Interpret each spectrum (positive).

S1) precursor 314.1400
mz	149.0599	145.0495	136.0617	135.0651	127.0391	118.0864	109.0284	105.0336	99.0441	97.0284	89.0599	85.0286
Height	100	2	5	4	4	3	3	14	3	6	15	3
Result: Best ion formula, uncertain: C18H20NO4+. It comes off at 23 s.
Peak formulas, by exact mass: 149.0599 = C9H9O2+; 135.0651 = C5H11O4+; 105.0336 = C7H5O+; 97.0284 = C5H5O2+

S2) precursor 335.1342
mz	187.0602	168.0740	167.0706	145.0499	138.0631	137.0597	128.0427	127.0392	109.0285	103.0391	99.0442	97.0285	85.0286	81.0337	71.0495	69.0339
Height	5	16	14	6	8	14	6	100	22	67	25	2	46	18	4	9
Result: Likely formula C14H22O9 ([M+H]+, ion C14H23O9+). It comes off at 64 s.
Peak formulas, by exact mass: 187.0602 = C8H11O5+; 167.0706 = C9H11O3+; 145.0499 = C6H9O4+; 137.0597 = C8H9O2+; 127.0392 = C6H7O3+; 109.0285 = C6H5O2+; 103.0391 = C4H7O3+; 99.0442 = C5H7O2+; 85.0286 = C4H5O2+; 81.0337 = C5H5O+; 69.0339 = C4H5O+

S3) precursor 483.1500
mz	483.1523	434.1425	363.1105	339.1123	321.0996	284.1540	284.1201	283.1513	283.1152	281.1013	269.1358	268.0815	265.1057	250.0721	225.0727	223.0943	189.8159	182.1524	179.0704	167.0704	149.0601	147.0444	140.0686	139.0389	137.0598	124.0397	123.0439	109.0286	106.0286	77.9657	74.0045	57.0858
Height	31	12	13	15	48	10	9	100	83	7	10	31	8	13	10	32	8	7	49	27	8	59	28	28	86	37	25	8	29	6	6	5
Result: Low-mass fragments fit 124.0397 C6H6NO2+, 109.0286 C6H5O2+. It comes off at 89 s.

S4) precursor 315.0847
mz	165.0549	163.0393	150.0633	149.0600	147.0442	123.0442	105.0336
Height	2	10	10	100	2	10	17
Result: Best ion formula, uncertain: C15H16NaO6+. This ion alone may not settle the call. It comes off at 30 s.
Peak formulas, by exact mass: 163.0393 = C9H7O3+; 149.0600 = C9H9O2+; 123.0442 = C7H7O2+; 105.0336 = C7H5O+

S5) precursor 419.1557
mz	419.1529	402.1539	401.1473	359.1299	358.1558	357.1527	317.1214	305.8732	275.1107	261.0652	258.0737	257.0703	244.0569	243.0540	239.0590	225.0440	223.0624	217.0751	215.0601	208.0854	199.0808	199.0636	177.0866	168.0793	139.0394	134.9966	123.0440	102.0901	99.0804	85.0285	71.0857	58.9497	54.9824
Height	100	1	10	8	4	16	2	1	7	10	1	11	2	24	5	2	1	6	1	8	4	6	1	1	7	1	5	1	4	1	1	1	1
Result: Low-mass fragments fit 139.0394 C7H7O3+. Tentative formulas, best first: C19H23N4O7+ (score 0.30, explains 90%). It comes off at 81 s.

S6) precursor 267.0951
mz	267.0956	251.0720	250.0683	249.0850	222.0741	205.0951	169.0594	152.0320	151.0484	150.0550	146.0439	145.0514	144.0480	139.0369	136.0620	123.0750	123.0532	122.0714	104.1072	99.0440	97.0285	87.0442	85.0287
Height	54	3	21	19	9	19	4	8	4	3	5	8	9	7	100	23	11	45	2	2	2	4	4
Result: Best ion formula, uncertain: C10H16N2NaO5+. This ion alone may not settle the call. It comes off at 23 s.

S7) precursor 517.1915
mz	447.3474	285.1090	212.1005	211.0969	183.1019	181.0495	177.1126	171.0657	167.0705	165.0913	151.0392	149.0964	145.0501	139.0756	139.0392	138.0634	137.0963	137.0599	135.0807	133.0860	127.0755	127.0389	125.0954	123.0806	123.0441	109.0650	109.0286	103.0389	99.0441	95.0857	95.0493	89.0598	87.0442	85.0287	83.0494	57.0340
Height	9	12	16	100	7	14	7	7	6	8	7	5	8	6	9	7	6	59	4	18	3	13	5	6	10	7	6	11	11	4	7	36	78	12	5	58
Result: Best ion formula, uncertain: C23H33O13+. It comes off at 131 s.
Peak formulas, by exact mass: 211.0969 = C11H15O4+; 183.1019 = C10H15O3+; 181.0495 = C9H9O4+; 177.1126 = C8H17O4+; 171.0657 = C8H11O4+; 167.0705 = C9H11O3+; 165.0913 = C10H13O2+; 151.0392 = C8H7O3+; 149.0964 = C10H13O+; 145.0501 = C6H9O4+; 139.0756 = C8H11O2+; 139.0392 = C7H7O3+; 137.0963 = C9H13O+; 137.0599 = C8H9O2+; 133.0860 = C6H13O3+; 127.0389 = C6H7O3+; 123.0441 = C7H7O2+; 109.0650 = C7H9O+; 109.0286 = C6H5O2+; 103.0389 = C4H7O3+; 99.0441 = C5H7O2+; 95.0493 = C6H7O+; 89.0598 = C4H9O2+; 87.0442 = C4H7O2+; 85.0287 = C4H5O2+; 83.0494 = C5H7O+; 57.0340 = C3H5O+

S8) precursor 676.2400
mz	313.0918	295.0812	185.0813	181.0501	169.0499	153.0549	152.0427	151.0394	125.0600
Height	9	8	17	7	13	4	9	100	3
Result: Likely formula C29H38O17 ([M+NH4]+, ion C29H42NO17+). Likely class: Tannins. It comes off at 119 s.
Peak formulas, by exact mass: 313.0918 = C14H17O8+; 295.0812 = C14H15O7+; 185.0813 = C9H13O4+; 181.0501 = C9H9O4+; 169.0499 = C8H9O4+; 151.0394 = C8H7O3+

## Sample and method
Species: Homo sapiens
MS platform: Q Exactive
Material: arm skin swab
Method: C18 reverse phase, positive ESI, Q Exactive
Time: day 1
Extract: ethanol-water (9:1)
MassIVE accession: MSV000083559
